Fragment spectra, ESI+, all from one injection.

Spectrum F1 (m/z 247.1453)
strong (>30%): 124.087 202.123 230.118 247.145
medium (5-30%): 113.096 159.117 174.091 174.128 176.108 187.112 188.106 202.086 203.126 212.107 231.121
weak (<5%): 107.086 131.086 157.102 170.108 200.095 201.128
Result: By mass alone: 159.117 C12H15+. No confident formula. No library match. Observed at 304 s.

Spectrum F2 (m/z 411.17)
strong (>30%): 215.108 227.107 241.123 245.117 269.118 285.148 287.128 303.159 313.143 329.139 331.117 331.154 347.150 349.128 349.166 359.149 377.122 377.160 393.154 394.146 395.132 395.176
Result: No confident formula. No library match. Observed at 310 s.

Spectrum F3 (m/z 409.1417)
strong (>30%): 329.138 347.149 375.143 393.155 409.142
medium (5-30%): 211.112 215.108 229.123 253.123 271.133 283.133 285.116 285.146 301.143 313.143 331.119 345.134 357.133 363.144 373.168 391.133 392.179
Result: Likely metal adduct ion. Observed at 305 s.

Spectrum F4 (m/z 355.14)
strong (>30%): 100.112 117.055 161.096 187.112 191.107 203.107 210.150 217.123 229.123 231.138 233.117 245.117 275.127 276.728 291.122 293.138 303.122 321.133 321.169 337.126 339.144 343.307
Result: Reads as calcium adduct ion (CaC14H28O6Na+). Observed at 315 s.

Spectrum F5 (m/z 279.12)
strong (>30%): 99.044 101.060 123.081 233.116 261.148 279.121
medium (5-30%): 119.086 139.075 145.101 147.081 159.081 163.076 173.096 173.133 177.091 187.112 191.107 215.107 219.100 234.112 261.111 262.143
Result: By mass alone: 119.086 C9H11+. No confident formula. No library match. Observed at 311 s.

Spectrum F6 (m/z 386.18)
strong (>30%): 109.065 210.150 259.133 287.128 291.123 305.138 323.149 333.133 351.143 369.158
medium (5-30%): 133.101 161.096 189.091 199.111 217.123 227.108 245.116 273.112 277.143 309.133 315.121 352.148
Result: By mass alone: 133.101 C10H13+. No confident formula. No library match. Observed at 305 s.

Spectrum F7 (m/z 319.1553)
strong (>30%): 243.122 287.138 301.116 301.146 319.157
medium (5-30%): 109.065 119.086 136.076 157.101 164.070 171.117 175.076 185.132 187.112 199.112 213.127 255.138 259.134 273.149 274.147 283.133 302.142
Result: By mass alone: 171.117 C13H15+, 157.101 C12H13+, 119.086 C9H11+. No confident formula. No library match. Observed at 315 s.

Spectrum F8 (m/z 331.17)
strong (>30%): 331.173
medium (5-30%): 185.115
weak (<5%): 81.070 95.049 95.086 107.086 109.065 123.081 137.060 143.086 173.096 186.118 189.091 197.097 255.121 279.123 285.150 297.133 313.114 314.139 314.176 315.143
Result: By mass alone: 143.086 C11H11+, 107.086 C8H11+, 95.086 C7H11+, 81.070 C6H9+. No confident formula. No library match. Observed at 309 s.

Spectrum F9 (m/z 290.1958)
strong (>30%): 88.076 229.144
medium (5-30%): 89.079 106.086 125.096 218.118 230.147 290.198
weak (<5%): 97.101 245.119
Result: By mass alone: 106.086 C4H12NO2+, 88.076 C4H10NO+. No confident formula. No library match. Observed at 310 s.

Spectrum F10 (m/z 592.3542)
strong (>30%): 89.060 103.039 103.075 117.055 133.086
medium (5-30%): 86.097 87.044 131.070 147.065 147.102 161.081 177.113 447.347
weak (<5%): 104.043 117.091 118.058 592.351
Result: By mass alone: 117.055 C5H9O3+, 103.039 C4H7O3+, 89.060 C4H9O2+, 87.044 C4H7O2+, 86.097 C5H12N+. Commonly read as 89.060 (polyethylene glycol unit), though other structures fit. No confident formula. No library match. Observed at 305 s.

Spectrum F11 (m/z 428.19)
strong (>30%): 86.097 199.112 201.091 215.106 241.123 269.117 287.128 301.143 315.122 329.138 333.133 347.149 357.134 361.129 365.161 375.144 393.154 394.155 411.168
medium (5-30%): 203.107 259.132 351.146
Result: By mass alone: 86.097 C5H12N+. Commonly read as 86.097 (leucine or isoleucine immonium), though other structures fit. No confident formula. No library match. Observed at 312 s.

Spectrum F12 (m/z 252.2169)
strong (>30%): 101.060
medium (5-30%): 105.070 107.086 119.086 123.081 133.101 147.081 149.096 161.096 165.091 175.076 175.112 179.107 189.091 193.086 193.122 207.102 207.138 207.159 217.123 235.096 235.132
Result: No confident formula. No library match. Observed at 310 s.

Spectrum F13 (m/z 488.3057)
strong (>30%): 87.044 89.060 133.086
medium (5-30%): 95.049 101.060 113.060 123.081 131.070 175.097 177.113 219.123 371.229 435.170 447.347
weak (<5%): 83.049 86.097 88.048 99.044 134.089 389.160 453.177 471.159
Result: By mass alone: 89.060 C4H9O2+, 87.044 C4H7O2+. Commonly read as 89.060 (polyethylene glycol unit), though other structures fit. No confident formula. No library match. Observed at 303 s.

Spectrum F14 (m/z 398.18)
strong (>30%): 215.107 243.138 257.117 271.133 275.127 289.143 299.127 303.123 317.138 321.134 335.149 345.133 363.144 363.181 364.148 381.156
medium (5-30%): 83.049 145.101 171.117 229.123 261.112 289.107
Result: By mass alone: 171.117 C13H15+, 145.101 C11H13+. No confident formula. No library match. Observed at 310 s.

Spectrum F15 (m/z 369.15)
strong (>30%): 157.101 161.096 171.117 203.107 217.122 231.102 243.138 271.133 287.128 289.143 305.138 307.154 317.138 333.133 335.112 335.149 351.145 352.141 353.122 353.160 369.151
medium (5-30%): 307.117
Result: Likely metal adduct ion. Observed at 313 s.

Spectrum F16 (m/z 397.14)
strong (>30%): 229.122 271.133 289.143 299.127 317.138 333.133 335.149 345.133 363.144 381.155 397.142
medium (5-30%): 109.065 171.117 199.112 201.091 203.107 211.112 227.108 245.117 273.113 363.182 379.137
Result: Likely metal adduct ion. Observed at 304 s.

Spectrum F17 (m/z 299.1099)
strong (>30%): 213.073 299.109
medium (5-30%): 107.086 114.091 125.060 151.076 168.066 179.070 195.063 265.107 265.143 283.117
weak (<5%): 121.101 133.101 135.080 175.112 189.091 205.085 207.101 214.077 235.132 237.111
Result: By mass alone: 107.086 C8H11+. No confident formula. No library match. Observed at 302 s.

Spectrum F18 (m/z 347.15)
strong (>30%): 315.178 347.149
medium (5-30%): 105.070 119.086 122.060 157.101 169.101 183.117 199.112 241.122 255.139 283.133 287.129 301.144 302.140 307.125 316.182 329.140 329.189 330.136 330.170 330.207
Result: By mass alone: 119.086 C9H11+, 105.070 C8H9+. No confident formula. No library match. Observed at 301 s.

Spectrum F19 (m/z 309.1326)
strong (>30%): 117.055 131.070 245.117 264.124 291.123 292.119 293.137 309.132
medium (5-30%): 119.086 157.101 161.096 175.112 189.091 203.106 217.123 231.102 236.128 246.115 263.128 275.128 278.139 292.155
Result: By mass alone: 157.101 C12H13+, 119.086 C9H11+, 117.055 C5H9O3+. No confident formula. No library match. Observed at 307 s.

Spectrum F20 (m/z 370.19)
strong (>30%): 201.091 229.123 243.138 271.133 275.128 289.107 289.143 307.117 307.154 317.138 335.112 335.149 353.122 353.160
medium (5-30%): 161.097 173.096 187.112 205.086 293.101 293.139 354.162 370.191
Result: Reads as calcium adduct ion (CaC17H32NO5+). Observed at 311 s.

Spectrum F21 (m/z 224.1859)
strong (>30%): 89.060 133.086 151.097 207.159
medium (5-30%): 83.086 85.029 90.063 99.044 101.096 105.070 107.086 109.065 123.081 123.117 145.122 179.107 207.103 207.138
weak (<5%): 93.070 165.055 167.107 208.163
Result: No confident formula. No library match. Observed at 313 s.

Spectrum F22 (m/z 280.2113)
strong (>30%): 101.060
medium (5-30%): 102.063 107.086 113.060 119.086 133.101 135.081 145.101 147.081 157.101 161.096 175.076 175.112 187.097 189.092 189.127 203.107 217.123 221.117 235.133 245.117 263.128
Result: By mass alone: 133.101 C10H13+, 119.086 C9H11+, 107.086 C8H11+. No confident formula. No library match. Observed at 303 s.

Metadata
Source given for the study: environmental samples
Instrument: Q Exactive
Preparation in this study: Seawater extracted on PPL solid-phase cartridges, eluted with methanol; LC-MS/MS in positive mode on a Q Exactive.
Method: positive mode
Material: seawater dissolved organic matter
Extract: PPL solid-phase extraction
Data set: Marine DOM Hawaii K-Bay Survey
